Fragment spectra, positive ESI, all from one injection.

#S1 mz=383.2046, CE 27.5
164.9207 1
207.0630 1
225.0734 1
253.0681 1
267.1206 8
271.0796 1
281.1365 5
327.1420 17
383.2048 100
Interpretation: [M+Na]+ of C18H32O7, probably Tributyl citrate, CCCCOC(=O)CC(O)(CC(=O)OCCCC)C(=O)OCCCC. (p = 0.88). Eluted at 3.3 min.
Ranked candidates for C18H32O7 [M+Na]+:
0.88 Tributyl citrate, CCCCOC(=O)CC(O)(CC(=O)OCCCC)C(=O)OCCCC
0.06 tris(2-methylpropyl) 2-hydroxypropane-1,2,3-tricarboxylate, CC(C)COC(=O)CC(O)(CC(=O)OCC(C)C)C(=O)OCC(C)C
0.06 none of these
Assigned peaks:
m/z 207.0630 C9H12NaO4+ (C9H20O3 lost)
m/z 225.0734 C9H14NaO5+ (C9H18O2 lost)
m/z 267.1206 C12H20NaO5+ (C6H12O2 lost)
m/z 271.0796 C10H16NaO7+ (C8H16 lost)
m/z 281.1365 C13H22NaO5+ (C5H10O2 lost)
m/z 327.1420 C14H24NaO7+ (C4H8 lost)
m/z 383.2048 C18H32NaO7+ (precursor)

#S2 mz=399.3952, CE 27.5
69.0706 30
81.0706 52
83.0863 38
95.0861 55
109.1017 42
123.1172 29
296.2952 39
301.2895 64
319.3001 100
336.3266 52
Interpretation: Formula candidates: C24H51N2O2+, score 0.71. If right, neutral C24H50N2O2, [M+H]+. Under C24H51N2O2+: fragments: 336.3266 C22H42NO+, 296.2952 C19H38NO+, 123.1172 C9H15+, 109.1017 C8H13+, 95.0861 C7H11+, 83.0863 C6H11+, 81.0706 C6H9+, 69.0706 C5H9+. Eluted at 3.3 min.

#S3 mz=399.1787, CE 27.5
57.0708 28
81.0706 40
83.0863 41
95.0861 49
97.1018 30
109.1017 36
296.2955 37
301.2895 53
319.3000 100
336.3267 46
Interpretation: Ion formula C18H32KO7+; adduct and structure open. Likely class: Carboxylic acids and derivatives. This ion alone may not settle the call. (p = 0.96) The spectrum may be mixed. Eluted at 3.3 min.
Assigned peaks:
m/z 57.0708 C4H9+
m/z 81.0706 C6H9+
m/z 83.0863 C6H11+
m/z 95.0861 C7H11+
m/z 97.1018 C7H13+
m/z 109.1017 C8H13+

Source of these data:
Sample origin: Homo sapiens
Acquired on: Thermo Q Exactive Orbitrap
Clinical group: healthy
Extract: acetonitrile phase (polar lipids)
Material: adipose tissue
Run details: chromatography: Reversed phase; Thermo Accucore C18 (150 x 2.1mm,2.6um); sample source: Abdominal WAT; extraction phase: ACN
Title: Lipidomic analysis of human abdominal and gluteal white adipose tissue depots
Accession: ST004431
